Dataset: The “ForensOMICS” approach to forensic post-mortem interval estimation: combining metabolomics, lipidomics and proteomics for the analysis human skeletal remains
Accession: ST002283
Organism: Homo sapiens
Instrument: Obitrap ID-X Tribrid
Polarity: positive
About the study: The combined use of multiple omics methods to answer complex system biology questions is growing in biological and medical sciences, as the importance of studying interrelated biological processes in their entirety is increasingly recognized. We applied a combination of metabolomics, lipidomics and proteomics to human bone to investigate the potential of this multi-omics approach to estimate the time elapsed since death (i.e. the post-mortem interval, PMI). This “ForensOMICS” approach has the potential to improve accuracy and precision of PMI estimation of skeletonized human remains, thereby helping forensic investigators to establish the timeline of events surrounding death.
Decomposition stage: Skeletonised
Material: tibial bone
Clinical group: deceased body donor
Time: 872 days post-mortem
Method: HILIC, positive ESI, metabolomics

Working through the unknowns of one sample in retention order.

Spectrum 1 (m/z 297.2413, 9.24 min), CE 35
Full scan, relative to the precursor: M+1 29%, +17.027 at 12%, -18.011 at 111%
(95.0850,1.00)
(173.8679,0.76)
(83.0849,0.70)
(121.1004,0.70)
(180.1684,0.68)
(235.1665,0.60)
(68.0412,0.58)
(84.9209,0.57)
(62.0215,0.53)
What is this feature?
A weak lead: FA 18:2;O, C18H32O3, [M+H]+. Much of the strong signal is not assigned to this ion.

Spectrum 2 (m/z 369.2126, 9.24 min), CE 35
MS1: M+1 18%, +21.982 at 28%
(70.0647,1.00) C4H8N+
(169.1327,0.73) C9H17N2O+
(173.0911,0.57) C7H13N2O3+ loss of C10H16N2O2
(116.0699,0.35) C5H10NO2+
(197.1276,0.29) C10H17N2O2+ loss of C7H12N2O3
(369.2127,0.23) precursor
(279.7242,0.15)
(254.1499,0.14) C14H22O4+•
(235.7425,0.13)
(216.1950,0.13) C12H26NO2+ loss of C5H3N3O3
(132.9620,0.13)
(92.0280,0.13)
(202.8057,0.13)
(208.8546,0.13)
(129.1146,0.13)
(310.0763,0.12)
(100.0459,0.12)
(196.0094,0.11)
(114.9033,0.11)
Which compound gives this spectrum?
Tentatively Pro-Val-Gly-Pro, CC(C)C(NC(=O)C1CCCN1)C(=O)NCC(=O)N1CCCC1C(=O)O or a related isomer (C17H28N4O5, [M+H]+). Class: Polypeptides. (p = 0.68).
Structure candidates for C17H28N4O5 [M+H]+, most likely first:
- 0.68 Pro-Val-Gly-Pro, CC(C)C(NC(=O)C1CCCN1)C(=O)NCC(=O)N1CCCC1C(=O)O
- 0.32 none of these

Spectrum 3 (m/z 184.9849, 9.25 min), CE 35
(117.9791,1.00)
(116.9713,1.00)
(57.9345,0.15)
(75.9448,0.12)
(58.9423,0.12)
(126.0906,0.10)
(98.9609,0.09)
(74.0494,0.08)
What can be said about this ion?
Likely inorganic or metal-containing ion. (p = 0.80)

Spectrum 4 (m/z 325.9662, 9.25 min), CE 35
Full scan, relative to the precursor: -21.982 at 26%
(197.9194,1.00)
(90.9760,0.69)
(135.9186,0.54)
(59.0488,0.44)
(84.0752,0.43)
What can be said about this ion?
Likely inorganic or metal-containing ion. (p = 0.65)

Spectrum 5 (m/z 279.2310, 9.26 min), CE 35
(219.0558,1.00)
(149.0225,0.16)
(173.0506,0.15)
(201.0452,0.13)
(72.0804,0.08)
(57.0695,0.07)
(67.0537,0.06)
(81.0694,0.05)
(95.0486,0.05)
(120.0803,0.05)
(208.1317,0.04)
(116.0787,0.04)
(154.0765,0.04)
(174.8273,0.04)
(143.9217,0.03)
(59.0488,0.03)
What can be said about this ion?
The ion is C18H31O2+. Another ion of the same compound would help confirm this. The spectrum may be mixed.

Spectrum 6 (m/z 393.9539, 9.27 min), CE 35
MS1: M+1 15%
(325.9659,1.00) C7H10ClKNO9+ loss of CHNaO2
(195.1219,0.51)
(89.0591,0.34) C4H9O2+
(197.9186,0.32) CH2ClKNO6+ loss of C7H9NaO5
(182.0446,0.25)
(377.3275,0.23)
(211.9604,0.22)
(66.0439,0.21)
Best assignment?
Best ion formula, uncertain: C8H11ClKNNaO11+. Another ion of the same compound would help confirm this. (p = 0.70)

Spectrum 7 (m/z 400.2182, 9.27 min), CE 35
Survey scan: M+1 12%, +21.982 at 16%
(70.0647,1.00) C4H8N+
(244.1278,0.40) C10H18N3O4+ loss of C7H12N2O2
(319.3969,0.22)
(69.0589,0.22)
(348.2340,0.22)
(301.1505,0.21) C14H23NO6+•
(155.0809,0.21) C7H11N2O2+
(147.9985,0.20)
(275.8953,0.18)
Annotation?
C17H30N5O6+; most likely C17H29N5O6 as [M+H]+. No structure assigned. This scan alone may not settle the call. (p = 0.93).
Structure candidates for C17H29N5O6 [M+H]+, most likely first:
- 0.18 CC(NC(=O)C1CCCN1C(=O)CNC(=O)C(N)C(C)C)C(=O)NCC(=O)O (in silico)
- 0.82 none of these

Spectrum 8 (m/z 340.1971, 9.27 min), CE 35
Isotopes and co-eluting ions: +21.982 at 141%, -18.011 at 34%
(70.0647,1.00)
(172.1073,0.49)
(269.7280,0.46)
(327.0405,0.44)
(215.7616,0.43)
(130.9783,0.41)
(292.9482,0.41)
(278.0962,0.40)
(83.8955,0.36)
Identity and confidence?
The ion is C15H26N5O4+. This scan alone may not settle the call. Much of the strong signal is not assigned to this ion.

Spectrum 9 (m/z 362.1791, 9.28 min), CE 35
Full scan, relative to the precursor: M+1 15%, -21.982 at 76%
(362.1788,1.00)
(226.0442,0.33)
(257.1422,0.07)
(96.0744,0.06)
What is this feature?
Best ion formula, uncertain: C15H25N5NaO4+. This scan alone may not settle the call.

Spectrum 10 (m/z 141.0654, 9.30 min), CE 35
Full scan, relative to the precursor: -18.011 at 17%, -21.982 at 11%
(95.0598,1.00) C5H7N2+ loss of CH2O2
(141.0651,0.90) precursor
(96.0677,0.35)
(116.9712,0.27)
(70.0648,0.19) C4H8N+ loss of C2HNO2
(72.0805,0.14)
(68.0490,0.12) C4H6N+ loss of C2H3NO2
(124.8722,0.10)
(86.0319,0.09)
(98.9606,0.09)
(55.9117,0.09)
(77.0487,0.08)
Identity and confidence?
C6H9N2O2+; most likely C6H8N2O2 as [M+H]+. No structure assigned. (p = 0.80).
Structure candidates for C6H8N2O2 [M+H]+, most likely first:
- 0.12 Methylimidazoleacetic acid, Cn1cnc(CC(=O)O)c1
- 0.88 none of these

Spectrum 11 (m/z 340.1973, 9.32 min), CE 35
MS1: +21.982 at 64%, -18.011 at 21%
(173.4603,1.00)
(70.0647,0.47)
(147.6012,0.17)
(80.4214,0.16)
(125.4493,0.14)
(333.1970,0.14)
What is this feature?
The ion is C15H26N5O4+. This scan alone may not settle the call. Much of the strong signal is not assigned to this ion.

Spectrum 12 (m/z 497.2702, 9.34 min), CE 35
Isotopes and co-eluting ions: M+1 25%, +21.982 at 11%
(497.2707,1.00) precursor
(70.0647,0.63) C4H8N+
(169.1327,0.46) C9H17N2O+
(155.0806,0.41) C7H11N2O2+
(127.0859,0.32) C6H11N2O+
(244.1279,0.31) C10H18N3O4+
(301.1495,0.23) C12H21N4O5+ loss of C10H16N2O2
(83.0728,0.16)
(265.0525,0.16)
Identity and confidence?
C22H37N6O7+; most likely C22H36N6O7 as [M+H]+. No structure assigned. (p = 0.77)

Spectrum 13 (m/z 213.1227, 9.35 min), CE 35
(70.0647,1.00) C4H8N+ loss of C6H9NO3
(213.1225,0.15) precursor
(116.0701,0.11) C5H10NO2+ loss of C5H7NO
(102.0468,0.06)
(139.1514,0.06)
Best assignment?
C10H17N2O3+; most likely C10H16N2O3 as [M+H]+. No structure assigned. (p = 0.86).
Structure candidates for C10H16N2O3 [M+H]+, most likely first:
- 0.37 Pro-Pro, O=C(O)C1CCCN1C(=O)C1CCCN1
- 0.63 none of these

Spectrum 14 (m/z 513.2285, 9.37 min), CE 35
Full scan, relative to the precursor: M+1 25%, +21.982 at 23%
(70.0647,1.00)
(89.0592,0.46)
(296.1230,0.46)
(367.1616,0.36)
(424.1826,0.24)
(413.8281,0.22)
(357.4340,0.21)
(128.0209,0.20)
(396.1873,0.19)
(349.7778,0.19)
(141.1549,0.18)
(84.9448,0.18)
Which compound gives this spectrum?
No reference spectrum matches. No confident formula.

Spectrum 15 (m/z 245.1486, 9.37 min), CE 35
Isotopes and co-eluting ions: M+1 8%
(132.0649,1.00) C5H10NO3+ loss of C6H11NO
(86.0960,0.54) C5H12N+ loss of C6H9NO4
(86.0596,0.31) C4H8NO+ loss of C7H13NO3
(187.8667,0.10)
(86.0627,0.09)
(112.0062,0.08)
(83.9956,0.08)
Best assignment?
Tentatively CC(C)CC(N)C(=O)N1CC(O)CC1C(=O)O or a related isomer (C11H20N2O4, [M+H]+). (p = 0.69).
Structure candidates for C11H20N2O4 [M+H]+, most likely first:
- 0.69 CC(C)CC(N)C(=O)N1CC(O)CC1C(=O)O
- 0.13 isoleucyl-hydroxyproline, CCC(C)C(N)C(=O)N1CC(O)CC1C(=O)O
- 0.18 none of these
